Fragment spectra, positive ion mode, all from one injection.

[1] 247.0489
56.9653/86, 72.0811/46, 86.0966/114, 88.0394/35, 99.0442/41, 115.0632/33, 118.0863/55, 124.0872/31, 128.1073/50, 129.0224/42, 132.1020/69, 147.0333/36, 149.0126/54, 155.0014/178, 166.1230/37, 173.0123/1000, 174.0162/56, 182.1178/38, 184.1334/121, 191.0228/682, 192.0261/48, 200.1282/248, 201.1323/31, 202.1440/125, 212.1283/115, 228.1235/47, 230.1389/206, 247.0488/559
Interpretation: Reads as metal adduct ion. Estimated probability 0.51. It comes off at 0.5 min.

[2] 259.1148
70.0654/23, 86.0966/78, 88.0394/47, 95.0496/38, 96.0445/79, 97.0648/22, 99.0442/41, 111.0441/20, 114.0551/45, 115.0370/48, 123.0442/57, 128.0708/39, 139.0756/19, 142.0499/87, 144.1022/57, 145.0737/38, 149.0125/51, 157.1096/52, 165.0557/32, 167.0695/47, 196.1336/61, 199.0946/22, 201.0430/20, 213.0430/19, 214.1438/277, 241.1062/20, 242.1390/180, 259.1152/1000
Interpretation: Small ions: 114.0551 C5H8NO2+, 95.0496 C6H7O+, 88.0394 C3H6NO2+, 86.0966 C5H12N+, 70.0654 C4H8N+. It comes off at 0.5 min.

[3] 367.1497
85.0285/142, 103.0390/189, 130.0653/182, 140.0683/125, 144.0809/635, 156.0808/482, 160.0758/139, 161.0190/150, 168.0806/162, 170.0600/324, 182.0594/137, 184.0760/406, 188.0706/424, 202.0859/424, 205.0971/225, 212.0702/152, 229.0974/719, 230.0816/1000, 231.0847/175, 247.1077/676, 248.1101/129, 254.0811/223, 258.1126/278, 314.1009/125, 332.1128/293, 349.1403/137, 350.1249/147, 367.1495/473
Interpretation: Losses from the precursor: NH3 to 350.1249, H2O to 349.1403, H2O + NH3 to 332.1128, C6H10O5 to 205.0971. Formula candidates: C17H23N2O7+ (score 0.90, explains 93%). The first would be C17H22N2O7 as [M+H]+. Under C17H23N2O7+: main product ions: 350.1249 C17H20NO7+, 349.1403 C17H21N2O6+, 332.1128 C17H18NO6+, 314.1009 C17H16NO5+, 258.1126 C15H16NO3+, 254.0811 C15H12NO3+, 247.1077 C13H15N2O3+, 230.0816 C13H12NO3+, 229.0974 C13H13N2O2+, 205.0971 C11H13N2O2+, 202.0859 C12H12NO2+, 188.0706 C11H10NO2+, 184.0760 C12H10NO+, 182.0594 C12H8NO+, 170.0600 C11H8NO+, 168.0806 C12H10N+, 161.0190 C4H5N2O5+, 160.0758 C10H10NO+, 156.0808 C11H10N+, 144.0809 C10H10N+, 130.0653 C9H8N+, 103.0390 C4H7O3+, 85.0285 C4H5O2+. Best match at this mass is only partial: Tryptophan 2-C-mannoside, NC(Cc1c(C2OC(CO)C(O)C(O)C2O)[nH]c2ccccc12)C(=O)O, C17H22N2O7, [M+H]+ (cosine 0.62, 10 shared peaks). It comes off at 0.5 min.

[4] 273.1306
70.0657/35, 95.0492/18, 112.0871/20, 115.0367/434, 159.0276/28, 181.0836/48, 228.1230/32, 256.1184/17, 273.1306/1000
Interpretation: Likely formula C11H22O6 ([M+Na]+, ion C11H22NaO6+). Estimated probability 0.82. It comes off at 0.5 min.
Fragment ions: m/z 95.0492 C6H7O+; m/z 115.0367 C3H8NaO3+; m/z 159.0276 C4H8NaO5+; m/z 181.0836 C8H14NaO3+ loss of C3H8O3; m/z 273.1306 C11H22NaO6+ (precursor)

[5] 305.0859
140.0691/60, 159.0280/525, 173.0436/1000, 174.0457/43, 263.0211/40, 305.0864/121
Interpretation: Likely formula C11H14N4O5 ([M+Na]+, ion C11H14N4NaO5+). Estimated probability 0.86. It comes off at 0.5 min.
Candidates for C11H14N4O5 [M+Na]+, with the chance of each: 1-Methylinosine, Cn1cnc2c(ncn2C2OC(CO)C(O)C2O)c1=O 7%; 6-O-methylinosine, COc1ncnc2c1ncn2C1OC(CO)C(O)C1O 3%; other 90%
Fragment ions: m/z 159.0280 C5H4N4NaO+; m/z 173.0436 C6H6N4NaO+; m/z 305.0864 C11H14N4NaO5+ (precursor)

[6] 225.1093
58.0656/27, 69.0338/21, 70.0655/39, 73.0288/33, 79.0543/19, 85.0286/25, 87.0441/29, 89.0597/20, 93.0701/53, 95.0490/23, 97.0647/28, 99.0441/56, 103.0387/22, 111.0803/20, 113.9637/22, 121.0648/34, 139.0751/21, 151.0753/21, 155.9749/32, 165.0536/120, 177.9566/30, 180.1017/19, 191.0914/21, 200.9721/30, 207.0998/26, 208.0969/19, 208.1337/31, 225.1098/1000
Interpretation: Losses from the precursor: H2O to 207.0998. Small ions: 103.0387 C4H7O3+, 89.0597 C4H9O2+, 87.0441 C4H7O2+, 85.0286 C4H5O2+, 73.0288 C3H5O2+, 58.0656 C3H8N+. It comes off at 0.5 min.

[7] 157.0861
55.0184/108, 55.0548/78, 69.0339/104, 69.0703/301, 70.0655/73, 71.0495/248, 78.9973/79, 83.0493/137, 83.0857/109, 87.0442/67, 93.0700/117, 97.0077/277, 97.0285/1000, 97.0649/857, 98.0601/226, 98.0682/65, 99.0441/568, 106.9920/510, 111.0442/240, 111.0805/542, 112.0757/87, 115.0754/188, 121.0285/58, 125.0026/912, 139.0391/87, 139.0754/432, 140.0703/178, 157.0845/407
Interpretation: Likely formula C8H12O3 ([M+H]+, ion C8H13O3+). A better scan would help confirm this. Estimated probability 0.86. It comes off at 0.6 min.
Candidates for C8H12O3 [M+H]+, with the chance of each: octane-2,5,6-trione, CCC(=O)C(=O)CCC(C)=O 19%; 6-(2-oxopropyl)oxan-2-one, CC(=O)CC1CCCC(=O)O1 12%; 2-acetyl-5-oxohexanal, CC(=O)CCC(C=O)C(C)=O 4%; octane-2,4,5-trione, CCCC(=O)C(=O)CC(C)=O 3%; other 62%
Fragment ions: m/z 55.0184 C3H3O+; m/z 55.0548 C4H7+; m/z 69.0339 C4H5O+ loss of C4H8O2; m/z 69.0703 C5H9+ loss of C3H4O3; m/z 71.0495 C4H7O+ loss of C4H6O2; m/z 83.0493 C5H7O+ loss of C3H6O2; m/z 83.0857 C6H11+ loss of C2H2O3; m/z 87.0442 C4H7O2+ loss of C4H6O; m/z 93.0700 C7H9+ loss of CH2O2 + H2O; m/z 97.0285 C5H5O2+ loss of C3H8O; m/z 97.0649 C6H9O+ loss of C2H4O2; m/z 99.0441 C5H7O2+ loss of C3H6O; m/z 111.0442 C6H7O2+ loss of C2H6O; m/z 111.0805 C7H11O+ loss of CH2O2; m/z 115.0754 C6H11O2+ loss of C2H2O; m/z 139.0754 C8H11O2+ loss of H2O; m/z 157.0845 C8H13O3+ (precursor)

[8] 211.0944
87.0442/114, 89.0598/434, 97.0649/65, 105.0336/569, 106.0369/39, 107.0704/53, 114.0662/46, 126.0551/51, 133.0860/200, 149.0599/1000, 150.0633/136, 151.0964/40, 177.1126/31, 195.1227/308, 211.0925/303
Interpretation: Best ion formula, uncertain: C9H16NaO4+. The call may need more than this one scan. It comes off at 0.5 min.

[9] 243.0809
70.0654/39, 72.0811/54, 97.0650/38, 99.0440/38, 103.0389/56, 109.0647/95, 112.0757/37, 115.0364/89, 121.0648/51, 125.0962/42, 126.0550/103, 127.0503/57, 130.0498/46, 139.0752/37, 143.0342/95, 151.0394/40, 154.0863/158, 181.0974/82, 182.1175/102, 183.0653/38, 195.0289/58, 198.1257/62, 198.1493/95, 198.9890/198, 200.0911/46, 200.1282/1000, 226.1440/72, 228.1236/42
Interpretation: Small ions: 103.0389 C4H7O3+, 72.0811 C4H10N+. It comes off at 0.5 min.

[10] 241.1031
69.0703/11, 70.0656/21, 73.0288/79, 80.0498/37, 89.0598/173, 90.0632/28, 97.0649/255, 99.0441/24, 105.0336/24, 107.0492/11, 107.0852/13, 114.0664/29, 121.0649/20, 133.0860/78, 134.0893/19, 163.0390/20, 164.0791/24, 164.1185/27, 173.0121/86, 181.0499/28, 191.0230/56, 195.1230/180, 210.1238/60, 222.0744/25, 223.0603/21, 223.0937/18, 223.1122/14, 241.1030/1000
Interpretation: Small ions: 89.0598 C4H9O2+, 73.0288 C3H5O2+. It comes off at 0.5 min.

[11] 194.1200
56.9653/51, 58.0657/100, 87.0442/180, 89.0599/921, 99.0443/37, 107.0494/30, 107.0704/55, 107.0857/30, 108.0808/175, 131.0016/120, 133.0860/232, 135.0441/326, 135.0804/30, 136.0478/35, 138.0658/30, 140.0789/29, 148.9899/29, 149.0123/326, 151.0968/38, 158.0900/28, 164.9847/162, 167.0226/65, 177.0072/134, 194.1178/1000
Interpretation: Likely formula C11H15NO2 ([M+H]+, ion C11H16NO2+). Estimated probability 0.85. It comes off at 0.5 min.
Fragment ions: m/z 58.0657 C3H8N+; m/z 87.0442 C4H7O2+; m/z 108.0808 C7H10N+ loss of C4H6O2; m/z 135.0441 C8H7O2+ loss of C3H9N; m/z 194.1178 C11H16NO2+ (precursor)

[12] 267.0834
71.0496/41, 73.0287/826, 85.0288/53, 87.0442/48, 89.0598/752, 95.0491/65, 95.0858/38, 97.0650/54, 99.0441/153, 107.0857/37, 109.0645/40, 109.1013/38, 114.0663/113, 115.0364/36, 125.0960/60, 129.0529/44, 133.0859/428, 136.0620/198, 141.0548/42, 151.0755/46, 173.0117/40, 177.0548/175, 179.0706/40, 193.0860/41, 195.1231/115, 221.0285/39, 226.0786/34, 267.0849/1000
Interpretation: Best ion formula, uncertain: C11H16NaO6+. A better scan would help confirm this. Estimated probability 0.74. It comes off at 0.5 min.
Fragment ions: m/z 71.0496 C4H7O+; m/z 73.0287 C3H5O2+; m/z 85.0288 C4H5O2+; m/z 87.0442 C4H7O2+; m/z 89.0598 C4H9O2+; m/z 95.0491 C6H7O+; m/z 95.0858 C7H11+; m/z 97.0650 C6H9O+; m/z 99.0441 C5H7O2+; m/z 107.0857 C8H11+; m/z 109.0645 C7H9O+; m/z 109.1013 C8H13+; m/z 115.0364 C3H8NaO3+; m/z 125.0960 C8H13O+; m/z 129.0529 C4H10NaO3+; m/z 133.0859 C6H13O3+; m/z 141.0548 C7H9O3+; m/z 151.0755 C9H11O2+; m/z 177.0548 C10H9O3+ loss of CH7NaO3; m/z 179.0706 C10H11O3+ loss of CH5NaO3; m/z 193.0860 C11H13O3+ loss of H3NaO3; m/z 267.0849 C11H16NaO6+ (precursor)

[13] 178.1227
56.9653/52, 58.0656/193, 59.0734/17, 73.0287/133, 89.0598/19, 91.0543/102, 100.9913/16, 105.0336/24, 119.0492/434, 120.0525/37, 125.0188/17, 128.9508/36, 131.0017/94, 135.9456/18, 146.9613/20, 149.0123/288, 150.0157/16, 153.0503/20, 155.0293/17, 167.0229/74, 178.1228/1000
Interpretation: [M]+ of C11H16NO; a weak lead is trimethyl(phenacyl)azanium, C[N+](C)(C)CC(=O)c1ccccc1 or something close to it. Estimated probability 0.51. It comes off at 0.5 min.
Candidates for C11H16NO [M]+, with the chance of each: trimethyl(phenacyl)azanium, C[N+](C)(C)CC(=O)c1ccccc1 50%; other 50%
Fragment ions: m/z 58.0656 C3H8N+; m/z 91.0543 C7H7+ loss of C4H9NO; m/z 105.0336 C7H5O+ loss of C4H11N; m/z 119.0492 C8H7O+ loss of C3H9N; m/z 178.1228 C11H16NO+ (precursor)

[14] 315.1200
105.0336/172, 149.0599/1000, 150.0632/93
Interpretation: [M+H]+ of C18H18O5; a weak lead is Diethylene glycol dibenzoate, O=C(OCCOCCOC(=O)c1ccccc1)c1ccccc1 or something close to it. A better scan would help confirm this. Estimated probability 0.51. It comes off at 0.5 min.
Candidates for C18H18O5 [M+H]+, with the chance of each: Diethylene glycol dibenzoate, O=C(OCCOCCOC(=O)c1ccccc1)c1ccccc1 32%; other 68%
Fragment ions: m/z 105.0336 C7H5O+; m/z 149.0599 C9H9O2+

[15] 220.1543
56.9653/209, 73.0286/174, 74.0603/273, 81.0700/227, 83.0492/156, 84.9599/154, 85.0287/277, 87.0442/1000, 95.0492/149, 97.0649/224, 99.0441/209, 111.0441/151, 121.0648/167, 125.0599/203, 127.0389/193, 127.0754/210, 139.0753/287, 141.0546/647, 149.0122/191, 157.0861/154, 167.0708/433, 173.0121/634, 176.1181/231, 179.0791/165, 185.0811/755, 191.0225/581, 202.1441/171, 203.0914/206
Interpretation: Best ion formula, uncertain: C10H22NO4+. It comes off at 0.5 min.

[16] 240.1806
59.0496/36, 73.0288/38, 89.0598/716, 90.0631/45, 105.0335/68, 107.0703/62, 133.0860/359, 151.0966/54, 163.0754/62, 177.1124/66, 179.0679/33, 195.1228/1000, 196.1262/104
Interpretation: Likely 3,6,9,12-Tetraoxatetradecan-1-ol, CCOCCOCCOCCOCCO (C10H22O5, [M+NH4]+). Estimated probability 0.73. It comes off at 0.6 min.
Candidates for C10H22O5 [M+NH4]+, with the chance of each: 3,6,9,12-Tetraoxatetradecan-1-ol, CCOCCOCCOCCOCCO 73%; other 27%
Fragment ions: m/z 89.0598 C4H9O2+; m/z 107.0703 C4H11O3+; m/z 151.0966 C6H15O4+ loss of C4H11NO; m/z 177.1124 C8H17O4+ loss of C2H9NO; m/z 195.1228 C8H19O5+ loss of C2H7N

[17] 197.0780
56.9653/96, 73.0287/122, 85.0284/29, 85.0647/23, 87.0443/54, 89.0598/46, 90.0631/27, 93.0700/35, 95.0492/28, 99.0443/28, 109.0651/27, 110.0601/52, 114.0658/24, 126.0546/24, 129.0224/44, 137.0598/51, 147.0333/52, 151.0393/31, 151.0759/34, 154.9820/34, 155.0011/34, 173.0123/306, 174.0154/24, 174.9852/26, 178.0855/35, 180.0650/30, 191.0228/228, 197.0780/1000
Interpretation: Best ion formula, uncertain: C8H14NaO4+. A better scan would help confirm this. It comes off at 0.5 min.

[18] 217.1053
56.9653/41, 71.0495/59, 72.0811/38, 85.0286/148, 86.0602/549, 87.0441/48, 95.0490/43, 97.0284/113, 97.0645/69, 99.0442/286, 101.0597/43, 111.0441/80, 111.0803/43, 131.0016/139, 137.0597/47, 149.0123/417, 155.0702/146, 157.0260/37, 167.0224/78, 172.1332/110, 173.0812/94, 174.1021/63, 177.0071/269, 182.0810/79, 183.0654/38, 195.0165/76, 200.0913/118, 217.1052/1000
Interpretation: Best ion formula, uncertain: C9H14N4NaO+. A better scan would help confirm this. It comes off at 0.5 min.

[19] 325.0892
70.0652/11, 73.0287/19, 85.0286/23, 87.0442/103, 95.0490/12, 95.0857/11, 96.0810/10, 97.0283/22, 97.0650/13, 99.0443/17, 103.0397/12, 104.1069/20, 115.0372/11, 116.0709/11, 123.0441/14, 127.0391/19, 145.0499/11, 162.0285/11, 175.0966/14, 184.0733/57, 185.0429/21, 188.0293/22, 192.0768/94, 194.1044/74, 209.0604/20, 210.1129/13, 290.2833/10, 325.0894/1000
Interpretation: Small ions: 116.0709 C5H10NO2+, 104.1069 C5H14NO+, 103.0397 C4H7O3+, 96.0810 C6H10N+, 95.0857 C7H11+, 87.0442 C4H7O2+, 85.0286 C4H5O2+, 73.0287 C3H5O2+, 70.0652 C4H8N+. It comes off at 0.5 min.

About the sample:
Organism or sample type: Homo sapiens
Instrument: Q Exactive
Run details: material: feces; extract: ethanol-water (9:1); method: C18 reverse phase, positive ESI, Q Exactive; time: day 1
Keywords: SEED, untargeted metabolomics, fecal
MassIVE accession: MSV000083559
